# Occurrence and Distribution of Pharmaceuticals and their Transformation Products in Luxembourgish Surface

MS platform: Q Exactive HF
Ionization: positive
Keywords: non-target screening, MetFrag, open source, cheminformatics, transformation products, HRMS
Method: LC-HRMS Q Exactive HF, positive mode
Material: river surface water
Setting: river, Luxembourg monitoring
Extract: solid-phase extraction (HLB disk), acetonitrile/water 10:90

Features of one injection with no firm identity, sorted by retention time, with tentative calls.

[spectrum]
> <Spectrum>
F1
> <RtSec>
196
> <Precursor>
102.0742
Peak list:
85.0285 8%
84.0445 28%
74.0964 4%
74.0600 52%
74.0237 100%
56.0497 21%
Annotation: No annotation.

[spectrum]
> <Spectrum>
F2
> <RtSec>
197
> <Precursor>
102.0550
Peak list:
102.0551 49% <C4H8NO2+ precursor>
85.0285 7% <C4H5O2+ loss of NH3>
84.0445 30% <C4H6NO+ loss of H2O>
74.0965 5%
74.0601 50% <C3H8NO+ loss of CO>
74.0237 100% <C2H4NO2+ loss of C2H4>
58.0653 4%
56.0497 21% <C3H6N+ loss of CH2O2>
Annotation: [M+H]+ of C4H7NO2, probably Homoserine lactone, NC1CCOC1=O. Confidence 0.76.
Chance of each structure for C4H7NO2 [M+H]+: Homoserine lactone, NC1CCOC1=O 0.76; other 0.24

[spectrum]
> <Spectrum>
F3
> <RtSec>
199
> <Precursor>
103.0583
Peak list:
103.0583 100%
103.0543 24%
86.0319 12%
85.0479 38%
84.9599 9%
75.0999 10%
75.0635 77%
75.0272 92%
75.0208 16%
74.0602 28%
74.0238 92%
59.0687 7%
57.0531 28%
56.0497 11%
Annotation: Composition C4H8NO2+; not identified further. What was isolated is the M+1 isotope of that ion.

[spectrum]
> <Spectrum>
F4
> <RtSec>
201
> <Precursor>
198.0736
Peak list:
198.0771 32%
184.0087 41%
183.9975 6%
180.0631 22% <C7H11NNaO3+ loss of H2O>
180.0293 6%
163.1485 5%
144.0019 9%
140.0731 45%
130.9819 8%
97.1012 6%
85.0650 100% <C5H9O+>
83.0856 6% <C6H11+>
67.0544 16% <C5H7+>
57.0701 11% <C4H9+>
Annotation: Best ion formula, uncertain: C7H13NNaO4+. This ion alone may not settle the call. Confidence 0.86.

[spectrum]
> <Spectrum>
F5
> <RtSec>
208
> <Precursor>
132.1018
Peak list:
132.1021 15% <C6H14NO2+ precursor>
117.9460 7%
114.0554 5%
89.9881 4%
86.0966 100% <C5H12N+ loss of CH2O2>
86.0571 8%
72.0445 7% <C3H6NO+ loss of C3H8O>
69.0701 6% <C5H9+ loss of CH5NO2>
58.9135 4%
Annotation: [M+H]+ of C6H13NO2; a weak lead is Isoleucine, CCC(C)C(N)C(=O)O or something close to it. Confidence 0.52.
Chance of each structure for C6H13NO2 [M+H]+: Isoleucine, CCC(C)C(N)C(=O)O 0.52; Leucine, CC(C)CC(N)C(=O)O 0.09; Norleucine, CCCCC(N)C(=O)O 0.03; other 0.36

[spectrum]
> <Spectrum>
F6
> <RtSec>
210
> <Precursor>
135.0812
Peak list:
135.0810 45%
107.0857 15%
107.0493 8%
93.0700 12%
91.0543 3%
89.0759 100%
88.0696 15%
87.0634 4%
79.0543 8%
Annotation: Composition C9H11O+; not identified further.

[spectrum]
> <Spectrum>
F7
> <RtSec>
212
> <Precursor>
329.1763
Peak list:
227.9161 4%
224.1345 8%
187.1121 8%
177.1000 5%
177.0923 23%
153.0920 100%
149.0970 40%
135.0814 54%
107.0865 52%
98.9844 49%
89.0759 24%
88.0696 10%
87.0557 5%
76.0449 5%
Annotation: Fragments with one fitting formula: 149.0970 C10H13O+, 135.0814 C9H11O+.

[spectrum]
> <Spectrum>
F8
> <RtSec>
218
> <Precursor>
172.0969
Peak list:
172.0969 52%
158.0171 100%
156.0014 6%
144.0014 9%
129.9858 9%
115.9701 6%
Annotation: Best ion formula, uncertain: C8H14NO3+. May be an in-source fragment. Some main peaks are unassigned, so the spectrum may be mixed.

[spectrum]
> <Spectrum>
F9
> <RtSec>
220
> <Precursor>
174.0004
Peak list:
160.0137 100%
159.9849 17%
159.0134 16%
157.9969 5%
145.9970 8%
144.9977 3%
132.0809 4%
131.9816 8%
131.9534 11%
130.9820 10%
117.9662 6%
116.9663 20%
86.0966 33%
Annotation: Mass differences fit C3H6 to 131.9534.

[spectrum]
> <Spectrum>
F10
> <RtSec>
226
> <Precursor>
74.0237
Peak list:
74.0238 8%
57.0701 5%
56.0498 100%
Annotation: Composition C2H4NO2+; not identified further. May be an in-source fragment.

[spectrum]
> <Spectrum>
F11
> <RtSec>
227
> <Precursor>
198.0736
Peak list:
198.0775 25%
184.0090 10%
181.0668 5%
180.0636 21% <C7H11NNaO3+ loss of H2O>
163.1484 5%
145.9978 6%
140.0731 45%
100.0756 5% <C5H10NO+ loss of C2H3NaO3>
90.9472 4%
85.0650 100% <C5H9O+>
83.0857 7% <C6H11+>
71.0495 5% <C4H7O+>
67.0544 17% <C5H7+>
57.0701 5% <C4H9+>
Annotation: Best ion formula, uncertain: C7H13NNaO4+. Confidence 0.59.

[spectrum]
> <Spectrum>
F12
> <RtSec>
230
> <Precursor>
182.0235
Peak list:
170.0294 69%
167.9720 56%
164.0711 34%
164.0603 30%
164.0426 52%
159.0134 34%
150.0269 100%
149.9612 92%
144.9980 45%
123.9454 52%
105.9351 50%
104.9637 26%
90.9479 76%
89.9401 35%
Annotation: Likely iron adduct ion: FeC4H14O4+. Confidence 0.90.

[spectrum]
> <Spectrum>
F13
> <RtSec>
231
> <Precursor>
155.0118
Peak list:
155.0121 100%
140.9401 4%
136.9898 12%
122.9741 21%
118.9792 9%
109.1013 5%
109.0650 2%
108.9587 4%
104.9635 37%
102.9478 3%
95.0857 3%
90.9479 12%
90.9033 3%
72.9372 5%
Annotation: Likely iron adduct ion: FeCH11N2O3+. Confidence 0.97.

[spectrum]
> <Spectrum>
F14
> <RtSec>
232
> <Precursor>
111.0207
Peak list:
111.0207 100% <C4H8KO+ precursor>
93.0700 5%
83.0605 7%
83.0493 3%
78.9945 84% <C3H4K+ loss of CH4O>
70.0653 4%
69.0700 3%
69.0449 5%
55.0545 7% <C4H7+ loss of HKO>
Annotation: Ion C4H8KO+, likely [M+K]+ of C4H8O; structure open. This ion alone may not settle the call. Confidence 0.83.

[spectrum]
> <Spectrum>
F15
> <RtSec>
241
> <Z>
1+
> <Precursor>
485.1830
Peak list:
243.0953 100%
197.0899 58% <C7H12F3N2O+>
180.0633 47% <C7H9F3NO+>
Annotation: Best ion formula, uncertain: C16H27F6N4O6+. Confidence 0.82.

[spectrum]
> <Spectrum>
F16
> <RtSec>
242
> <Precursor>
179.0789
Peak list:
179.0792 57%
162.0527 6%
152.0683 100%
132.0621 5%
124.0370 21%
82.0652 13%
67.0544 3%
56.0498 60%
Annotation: Mass differences fit HCN to 152.0683. Fragments with one fitting formula: 82.0652 C5H8N+, 56.0498 C3H6N+. Candidate ion formulas, none certain: C7H12N2NaO2+ 0.13.

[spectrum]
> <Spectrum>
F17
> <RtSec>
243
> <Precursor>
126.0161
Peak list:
126.0163 45% <C3H3F3NO+ precursor>
98.0214 8% <C2H3F3N+ loss of CO>
78.0151 74% <C2H2F2N+ loss of CHFO>
68.9948 100% <CF3+ loss of C2H3NO>
56.0134 4% <C2H2NO+ loss of CHF3>
Annotation: Tentatively 2,2,2-trifluoro-N-methylideneacetamide, C=NC(=O)C(F)(F)F (C3H2F3NO, [M+H]+). Confidence 0.52.
Chance of each structure for C3H2F3NO [M+H]+: 2,2,2-trifluoro-N-methylideneacetamide, C=NC(=O)C(F)(F)F 0.52; other 0.48

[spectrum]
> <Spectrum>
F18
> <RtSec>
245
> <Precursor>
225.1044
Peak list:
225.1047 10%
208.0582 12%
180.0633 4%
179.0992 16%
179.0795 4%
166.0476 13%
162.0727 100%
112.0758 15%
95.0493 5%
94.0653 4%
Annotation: Mass differences fit CH2O2 to 179.0992. Fragments with one fitting formula: 112.0758 C6H10NO+, 95.0493 C6H7O+.

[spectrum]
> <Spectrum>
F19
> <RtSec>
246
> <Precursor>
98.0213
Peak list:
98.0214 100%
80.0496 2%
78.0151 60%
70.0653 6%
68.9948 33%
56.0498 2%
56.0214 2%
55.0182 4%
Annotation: Mass differences fit HF to 78.0151.

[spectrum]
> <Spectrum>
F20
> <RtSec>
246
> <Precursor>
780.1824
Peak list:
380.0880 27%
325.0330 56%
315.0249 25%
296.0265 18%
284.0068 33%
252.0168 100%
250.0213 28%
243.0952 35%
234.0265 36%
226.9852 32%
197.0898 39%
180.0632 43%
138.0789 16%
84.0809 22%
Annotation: Fragments with one fitting formula: 84.0809 C5H10N+.

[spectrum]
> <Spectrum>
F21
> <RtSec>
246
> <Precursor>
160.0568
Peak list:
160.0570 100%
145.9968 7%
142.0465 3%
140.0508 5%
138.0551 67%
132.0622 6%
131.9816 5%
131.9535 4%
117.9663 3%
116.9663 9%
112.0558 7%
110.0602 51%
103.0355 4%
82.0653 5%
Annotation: No confident match or formula.

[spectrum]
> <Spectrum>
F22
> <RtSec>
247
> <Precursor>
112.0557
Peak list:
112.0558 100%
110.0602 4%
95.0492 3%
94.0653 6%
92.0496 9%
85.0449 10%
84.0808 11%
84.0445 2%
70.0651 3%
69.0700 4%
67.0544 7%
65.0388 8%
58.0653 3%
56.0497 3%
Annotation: Ion C6H7FN+, likely [M+H]+ of C6H6FN; structure open.

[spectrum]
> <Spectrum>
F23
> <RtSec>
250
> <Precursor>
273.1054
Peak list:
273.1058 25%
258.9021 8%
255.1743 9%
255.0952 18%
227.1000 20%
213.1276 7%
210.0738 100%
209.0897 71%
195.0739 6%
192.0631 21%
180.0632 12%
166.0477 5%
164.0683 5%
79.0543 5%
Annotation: Mass differences fit H2O to 255.0952, CH2O2 to 227.1000, CH2O2 + H2O to 209.0897. Candidate ion formulas, none certain: C9H18N2NaO6+ 0.65. Top candidate: [M+Na]+ of C9H18N2O6. If C9H18N2NaO6+: assigned ions: 255.0952 C9H16N2NaO5+, 227.1000 C8H16N2NaO4+, 210.0738 C8H13NNaO4+, 209.0897 C8H14N2NaO3+, 195.0739 C7H12N2NaO3+, 180.0632 C7H11NNaO3+, 166.0477 C6H9NNaO3+, 164.0683 C7H11NNaO2+, 79.0543 C6H7+.

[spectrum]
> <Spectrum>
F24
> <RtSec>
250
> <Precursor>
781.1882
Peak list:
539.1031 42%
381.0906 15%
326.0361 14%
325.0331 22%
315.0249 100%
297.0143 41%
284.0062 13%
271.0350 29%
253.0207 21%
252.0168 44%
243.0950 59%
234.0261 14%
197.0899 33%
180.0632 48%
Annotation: No confident match or formula.

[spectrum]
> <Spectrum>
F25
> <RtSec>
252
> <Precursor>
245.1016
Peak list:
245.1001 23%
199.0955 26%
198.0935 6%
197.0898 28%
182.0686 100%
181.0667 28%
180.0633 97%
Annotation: Best ion formula, uncertain: C8H14F3N2O3+. What was isolated is the M+2 isotope of that ion.

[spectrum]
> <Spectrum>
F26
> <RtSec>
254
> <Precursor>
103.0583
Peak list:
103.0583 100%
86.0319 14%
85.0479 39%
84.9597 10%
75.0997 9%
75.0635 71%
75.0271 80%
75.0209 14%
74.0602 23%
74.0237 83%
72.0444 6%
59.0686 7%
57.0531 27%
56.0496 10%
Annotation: Composition C4H8NO2+; not identified further. What was isolated is the M+1 isotope of that ion.

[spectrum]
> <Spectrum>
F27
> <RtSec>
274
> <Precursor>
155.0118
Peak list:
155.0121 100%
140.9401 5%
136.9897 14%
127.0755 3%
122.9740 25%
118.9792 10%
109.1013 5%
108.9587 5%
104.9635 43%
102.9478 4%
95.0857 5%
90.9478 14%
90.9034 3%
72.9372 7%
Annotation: Likely iron adduct ion: FeCH11N2O3+. Confidence 0.97.

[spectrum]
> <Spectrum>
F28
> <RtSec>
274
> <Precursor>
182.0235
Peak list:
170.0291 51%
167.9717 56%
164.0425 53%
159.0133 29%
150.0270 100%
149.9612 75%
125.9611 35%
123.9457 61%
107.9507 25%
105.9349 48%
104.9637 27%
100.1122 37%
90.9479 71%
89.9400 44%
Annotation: Likely iron adduct ion: FeC4H14O4+. Confidence 0.90.

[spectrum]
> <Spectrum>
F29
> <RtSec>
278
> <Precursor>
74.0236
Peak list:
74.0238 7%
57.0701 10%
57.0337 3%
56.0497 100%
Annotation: Composition C2H4NO2+; not identified further. May be an in-source fragment.
